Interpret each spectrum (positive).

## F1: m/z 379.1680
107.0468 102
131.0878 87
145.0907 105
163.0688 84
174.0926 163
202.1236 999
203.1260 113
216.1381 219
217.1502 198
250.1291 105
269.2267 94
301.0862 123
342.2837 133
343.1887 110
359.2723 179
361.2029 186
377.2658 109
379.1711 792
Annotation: Best ion formula, uncertain: C19H27N2O4S+. Another ion of the same compound would help confirm this. Confidence 0.52. Retention time: 220 s.
Annotated peaks: 131.0878 = C7H15S+; 174.0926 = C11H12NO+; 202.1236 = C13H16NO+; 216.1381 = C14H18NO+; 379.1711 = precursor

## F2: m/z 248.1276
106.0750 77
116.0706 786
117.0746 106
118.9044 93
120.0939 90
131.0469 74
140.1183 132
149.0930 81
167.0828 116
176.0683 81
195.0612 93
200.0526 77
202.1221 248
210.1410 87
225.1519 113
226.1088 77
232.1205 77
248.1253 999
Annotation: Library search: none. Ranked ion formulas (unconfirmed): C14H18NO3+ (score 0.72, explains 29%). Top candidate: [M+H]+ of C14H17NO3. If C14H18NO3+: assigned ions: 202.1221 C13H16NO+, 116.0706 C5H10NO2+. Precursor loses CH2O2 to 202.1221. Retention time: 211 s.

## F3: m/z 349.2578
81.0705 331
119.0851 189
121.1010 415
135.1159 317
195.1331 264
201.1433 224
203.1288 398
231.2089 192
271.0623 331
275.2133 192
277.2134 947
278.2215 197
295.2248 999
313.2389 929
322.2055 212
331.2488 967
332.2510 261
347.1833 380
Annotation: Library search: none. No confident formula. Precursor loses H2O to 331.2488, 2 H2O to 313.2389, 3 H2O to 295.2248. Small ions: 121.1010 C9H13+, 81.0705 C6H9+. Retention time: 207 s.

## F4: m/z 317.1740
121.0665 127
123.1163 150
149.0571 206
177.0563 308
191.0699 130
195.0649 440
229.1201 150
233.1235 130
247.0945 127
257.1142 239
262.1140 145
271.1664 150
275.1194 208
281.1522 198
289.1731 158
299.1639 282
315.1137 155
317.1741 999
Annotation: C19H25O4+; most likely C19H24O4 as [M+H]+. No structure assigned. Retention time: 214 s.

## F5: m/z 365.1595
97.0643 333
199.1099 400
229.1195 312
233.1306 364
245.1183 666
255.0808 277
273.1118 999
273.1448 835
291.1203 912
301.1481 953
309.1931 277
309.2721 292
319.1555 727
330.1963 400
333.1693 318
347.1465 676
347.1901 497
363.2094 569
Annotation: C19H25O7+; most likely C19H24O7 as [M+H]+. No structure assigned. Some main peaks are unassigned, so the spectrum may be mixed. Retention time: 218 s.

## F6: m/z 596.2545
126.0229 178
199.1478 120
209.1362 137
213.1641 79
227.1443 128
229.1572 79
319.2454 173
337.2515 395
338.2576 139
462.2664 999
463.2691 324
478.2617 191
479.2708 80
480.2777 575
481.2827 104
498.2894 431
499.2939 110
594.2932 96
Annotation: Tentatively 3-Sulfocholyltaurine, CC(CCC(=O)NCCS(=O)(=O)O)C1CCC2C3C(O)CC4CC(OS(=O)(=O)O)CCC4(C)C3CC(O)C12C or a related isomer (C26H45NO10S2, [M+H]+). Confidence 0.52. Retention time: 207 s.
Annotated peaks: 126.0229 = C2H8NO3S+; 199.1478 = C15H19+; 209.1362 = C13H21S+; 213.1641 = C16H21+; 227.1443 = C16H19O+; 229.1572 = C16H21O+; 337.2515 = C24H33O+; 478.2617 = C22H40NO10+; 479.2708 = C23H43O8S+; 498.2894 = C26H44NO6S+ (H2O4S lost)
Structure candidates for C26H45NO10S2 [M+H]+, most likely first: 3-Sulfocholyltaurine, CC(CCC(=O)NCCS(=O)(=O)O)C1CCC2C3C(O)CC4CC(OS(=O)(=O)O)CCC4(C)C3CC(O)C12C (0.32); CC(CCC(=O)NCCS(=O)(=O)O)C1CCC2C3C(OS(=O)(=O)O)CC4CC(O)CCC4(C)C3CC(O)C12C (0.07); CC(CCC(=O)NCCS(=O)(=O)O)C1CCC2C3C(OS(=O)(=O)O)C(O)C4CC(O)CCC4(C)C3CCC12C (0.03); none of these (0.58)

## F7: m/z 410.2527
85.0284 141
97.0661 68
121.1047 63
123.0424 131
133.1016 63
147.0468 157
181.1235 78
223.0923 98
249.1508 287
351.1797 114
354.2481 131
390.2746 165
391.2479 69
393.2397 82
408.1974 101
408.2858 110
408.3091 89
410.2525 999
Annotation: Best ion formula, uncertain: C22H36NO6+. Retention time: 216 s.

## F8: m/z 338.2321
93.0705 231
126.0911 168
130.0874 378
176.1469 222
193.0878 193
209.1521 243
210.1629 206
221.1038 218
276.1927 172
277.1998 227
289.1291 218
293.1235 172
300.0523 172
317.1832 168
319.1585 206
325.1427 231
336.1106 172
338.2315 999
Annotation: Best ion formula, uncertain: C19H32NO4+. Retention time: 222 s.

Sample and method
Sample origin: Mus musculus
MS platform: maXis
Study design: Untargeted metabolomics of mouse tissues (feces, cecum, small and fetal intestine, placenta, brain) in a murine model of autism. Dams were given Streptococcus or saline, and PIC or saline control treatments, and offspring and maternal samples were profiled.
Material: cecum
Treatment: Streptococcus with PIC
Title: CalTech murine model autism study
Repository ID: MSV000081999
